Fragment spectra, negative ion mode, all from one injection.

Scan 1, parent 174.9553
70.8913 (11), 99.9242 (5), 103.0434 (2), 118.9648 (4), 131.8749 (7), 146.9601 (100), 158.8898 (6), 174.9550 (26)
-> Reads as inorganic or metal-containing ion. Confidence 0.80. It comes off at 18.2 min. Collision energy 21.5.

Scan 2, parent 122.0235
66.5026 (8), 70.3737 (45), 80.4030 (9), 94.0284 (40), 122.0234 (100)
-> Reads as inorganic or metal-containing ion. A better scan would help confirm this. Confidence 0.78. It comes off at 18.2 min. Collision energy 21.5.

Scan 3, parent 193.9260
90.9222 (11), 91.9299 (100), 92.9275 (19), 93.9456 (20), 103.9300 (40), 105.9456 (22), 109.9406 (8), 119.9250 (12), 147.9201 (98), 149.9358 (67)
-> Reads as inorganic or metal-containing ion. Confidence 0.80. It comes off at 18.2 min. Collision energy 21.5.

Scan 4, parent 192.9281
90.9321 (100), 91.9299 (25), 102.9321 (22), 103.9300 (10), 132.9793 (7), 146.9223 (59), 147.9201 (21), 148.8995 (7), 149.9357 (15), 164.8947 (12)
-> Reads as inorganic or metal-containing ion. Confidence 0.80. It comes off at 18.2 min. Collision energy 21.5.

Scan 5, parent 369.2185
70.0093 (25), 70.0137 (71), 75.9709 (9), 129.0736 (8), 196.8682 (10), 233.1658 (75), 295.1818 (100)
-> Tentative composition C22H29N2O3-. A better scan would help confirm this. Confidence 0.82. It comes off at 18.2 min. Collision energy 21.5.
Peak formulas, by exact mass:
233.1658 C14H21N2O- (loss of C8H8O2)
295.1818 C19H23N2O- (loss of C3H6O2)

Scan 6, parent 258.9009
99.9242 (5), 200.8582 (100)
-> Reads as inorganic or metal-containing ion. A better scan would help confirm this. Confidence 0.78. It comes off at 18.2 min. Collision energy 21.5.

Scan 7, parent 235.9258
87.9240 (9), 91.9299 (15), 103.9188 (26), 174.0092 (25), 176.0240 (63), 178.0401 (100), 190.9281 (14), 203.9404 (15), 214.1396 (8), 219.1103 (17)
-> Reads as inorganic or metal-containing ion. Confidence 0.80. It comes off at 18.2 min. Collision energy 21.5.

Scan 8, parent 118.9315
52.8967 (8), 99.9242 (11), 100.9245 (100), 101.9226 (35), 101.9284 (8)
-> Reads as inorganic or metal-containing ion. Confidence 0.80. The spectrum may be mixed. It comes off at 18.2 min. Collision energy 21.5.

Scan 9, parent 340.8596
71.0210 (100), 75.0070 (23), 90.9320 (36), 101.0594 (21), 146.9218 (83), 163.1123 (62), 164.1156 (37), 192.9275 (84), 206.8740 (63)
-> Reads as inorganic or metal-containing ion. Confidence 0.80. The spectrum may be mixed. It comes off at 18.2 min. Collision energy 21.5.

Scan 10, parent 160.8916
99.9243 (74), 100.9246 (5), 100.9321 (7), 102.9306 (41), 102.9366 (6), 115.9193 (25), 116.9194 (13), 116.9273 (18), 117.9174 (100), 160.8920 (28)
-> Reads as inorganic or metal-containing ion. Confidence 0.80. The spectrum may be mixed. It comes off at 18.2 min. Collision energy 21.5.

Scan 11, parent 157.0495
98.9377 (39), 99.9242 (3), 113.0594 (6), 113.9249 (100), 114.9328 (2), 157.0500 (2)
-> Reads as inorganic or metal-containing ion. Confidence 0.80. The spectrum may be mixed. It comes off at 18.2 min. Collision energy 21.5.

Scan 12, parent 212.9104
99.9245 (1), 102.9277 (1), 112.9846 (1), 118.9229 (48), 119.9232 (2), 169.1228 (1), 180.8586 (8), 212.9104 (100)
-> Reads as inorganic or metal-containing ion. Confidence 0.80. It comes off at 18.2 min. Collision energy 21.5.

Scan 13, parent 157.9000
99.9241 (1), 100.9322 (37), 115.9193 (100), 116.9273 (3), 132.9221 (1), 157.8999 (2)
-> Reads as inorganic or metal-containing ion. Confidence 0.80. It comes off at 18.2 min. Collision energy 21.5.

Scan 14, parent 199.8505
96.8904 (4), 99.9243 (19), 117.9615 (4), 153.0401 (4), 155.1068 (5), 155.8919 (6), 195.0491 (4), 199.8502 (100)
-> Reads as inorganic or metal-containing ion. A better scan would help confirm this. Confidence 0.78. It comes off at 18.2 min. Collision energy 21.5.

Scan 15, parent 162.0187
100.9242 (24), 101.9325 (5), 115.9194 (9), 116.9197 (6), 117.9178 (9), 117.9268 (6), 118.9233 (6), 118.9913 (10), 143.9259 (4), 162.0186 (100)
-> Reads as inorganic or metal-containing ion. Confidence 0.80. The spectrum may be mixed. It comes off at 18.2 min. Collision energy 21.5.

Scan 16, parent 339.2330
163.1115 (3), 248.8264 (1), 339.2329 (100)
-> Likely 2,2`-Methylenebis(6-tert-butyl-p-cresol), Cc1cc(Cc2cc(C)cc(C(C)(C)C)c2O)c(O)c(C(C)(C)C)c1 (C23H32O2, [M-H]-). It comes off at 18.2 min. Collision energy 21.5.

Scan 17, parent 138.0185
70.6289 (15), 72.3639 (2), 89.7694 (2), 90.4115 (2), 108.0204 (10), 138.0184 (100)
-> Reads as inorganic or metal-containing ion. A better scan would help confirm this. Confidence 0.78. It comes off at 18.2 min. Collision energy 21.5.

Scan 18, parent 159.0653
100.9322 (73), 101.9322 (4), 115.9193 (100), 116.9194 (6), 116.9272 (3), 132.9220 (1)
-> Reads as inorganic or metal-containing ion. Confidence 0.80. The spectrum may be mixed. It comes off at 18.2 min. Collision energy 21.5.

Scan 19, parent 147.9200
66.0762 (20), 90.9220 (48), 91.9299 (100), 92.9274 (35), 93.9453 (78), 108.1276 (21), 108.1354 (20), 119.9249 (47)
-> Reads as inorganic or metal-containing ion. Confidence 0.80. It comes off at 18.2 min. Collision energy 21.5.

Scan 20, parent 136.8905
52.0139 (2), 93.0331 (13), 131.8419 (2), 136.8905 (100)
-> Reads as inorganic or metal-containing ion. A better scan would help confirm this. Confidence 0.78. It comes off at 18.3 min. Collision energy 21.5.

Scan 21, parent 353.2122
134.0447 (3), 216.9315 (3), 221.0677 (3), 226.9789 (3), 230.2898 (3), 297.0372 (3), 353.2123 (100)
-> Tentative composition C23H29O3-. A better scan would help confirm this. It comes off at 18.3 min. Collision energy 21.5.

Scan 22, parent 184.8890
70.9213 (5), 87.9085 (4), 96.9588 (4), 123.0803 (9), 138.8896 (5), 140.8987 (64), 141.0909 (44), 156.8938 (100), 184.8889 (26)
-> Losses from the precursor: CO to 156.8938, CO2 to 140.8987. The spectrum may be mixed. It comes off at 18.3 min. Collision energy 21.5.

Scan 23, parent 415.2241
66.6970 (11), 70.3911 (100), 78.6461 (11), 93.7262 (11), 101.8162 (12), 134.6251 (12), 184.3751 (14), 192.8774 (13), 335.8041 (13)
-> Tentative composition C23H31N2O5-. This ion alone may not settle the call. Some main peaks are unassigned, so the spectrum may be mixed. It comes off at 18.3 min. Collision energy 21.5.

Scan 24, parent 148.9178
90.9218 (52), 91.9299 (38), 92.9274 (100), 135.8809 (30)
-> Reads as inorganic or metal-containing ion. A better scan would help confirm this. Confidence 0.78. It comes off at 18.3 min. Collision energy 21.5.

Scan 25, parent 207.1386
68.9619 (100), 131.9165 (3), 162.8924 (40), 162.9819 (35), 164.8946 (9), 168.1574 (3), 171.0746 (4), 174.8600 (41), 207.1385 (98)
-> Reads as inorganic or metal-containing ion. A better scan would help confirm this. Confidence 0.78. The spectrum may be mixed. It comes off at 18.3 min. Collision energy 21.5.

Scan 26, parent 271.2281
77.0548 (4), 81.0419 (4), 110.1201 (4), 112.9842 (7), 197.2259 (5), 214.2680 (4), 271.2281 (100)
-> Composition C16H31O3-; not identified further. A better scan would help confirm this. It comes off at 18.4 min. Collision energy 21.5.

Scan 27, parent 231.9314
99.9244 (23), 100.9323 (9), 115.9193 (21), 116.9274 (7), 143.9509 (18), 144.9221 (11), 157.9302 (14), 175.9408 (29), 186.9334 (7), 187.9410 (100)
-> Reads as inorganic or metal-containing ion. Confidence 0.80. It comes off at 18.4 min. Collision energy 21.5.

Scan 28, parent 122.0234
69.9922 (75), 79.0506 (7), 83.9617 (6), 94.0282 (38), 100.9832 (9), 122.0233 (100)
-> Reads as inorganic or metal-containing ion. A better scan would help confirm this. Confidence 0.78. It comes off at 18.4 min. Collision energy 21.5.

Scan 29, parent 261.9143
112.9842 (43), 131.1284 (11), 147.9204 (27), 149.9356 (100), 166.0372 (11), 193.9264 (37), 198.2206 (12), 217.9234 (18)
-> Reads as inorganic or metal-containing ion. Confidence 0.80. It comes off at 18.4 min. Collision energy 21.5.

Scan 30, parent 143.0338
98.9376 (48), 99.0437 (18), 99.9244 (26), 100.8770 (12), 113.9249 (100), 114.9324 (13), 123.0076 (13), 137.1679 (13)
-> Reads as inorganic or metal-containing ion. Confidence 0.80. The spectrum may be mixed. It comes off at 18.4 min. Collision energy 21.5.

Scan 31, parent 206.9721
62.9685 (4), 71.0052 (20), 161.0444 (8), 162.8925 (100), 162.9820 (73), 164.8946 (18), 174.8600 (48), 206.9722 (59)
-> Reads as inorganic or metal-containing ion. Confidence 0.80. The spectrum may be mixed. It comes off at 18.4 min. Collision energy 21.5.

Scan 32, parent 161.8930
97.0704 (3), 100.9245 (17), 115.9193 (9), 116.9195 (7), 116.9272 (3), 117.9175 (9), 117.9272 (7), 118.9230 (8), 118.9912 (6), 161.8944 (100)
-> Reads as inorganic or metal-containing ion. Confidence 0.80. The spectrum may be mixed. It comes off at 18.4 min. Collision energy 21.5.

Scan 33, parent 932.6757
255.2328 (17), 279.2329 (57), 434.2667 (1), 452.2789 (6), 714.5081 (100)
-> Tentative composition C54H95NO9P-. Confidence 0.60. It comes off at 18.4 min. Collision energy 21.5.
Peak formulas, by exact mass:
255.2328 C16H31O2-
279.2329 C18H31O2-
452.2789 C21H43NO7P-
714.5081 C39H73NO8P-

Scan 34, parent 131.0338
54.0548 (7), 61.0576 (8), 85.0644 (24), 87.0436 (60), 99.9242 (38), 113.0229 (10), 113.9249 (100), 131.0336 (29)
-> Losses from the precursor: CO2 to 87.0436. The spectrum may be mixed. It comes off at 18.4 min. Collision energy 21.5.

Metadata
Sample origin: Solanum lycopersicum
Acquired on: Thermo Q Exactive Plus Orbitrap
Treatment: hypoxia (48 h waterlogging)
Extract: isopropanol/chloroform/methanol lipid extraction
Material: roots
Strain: Moneymaker
Method: C30 reversed phase, negative mode
Sample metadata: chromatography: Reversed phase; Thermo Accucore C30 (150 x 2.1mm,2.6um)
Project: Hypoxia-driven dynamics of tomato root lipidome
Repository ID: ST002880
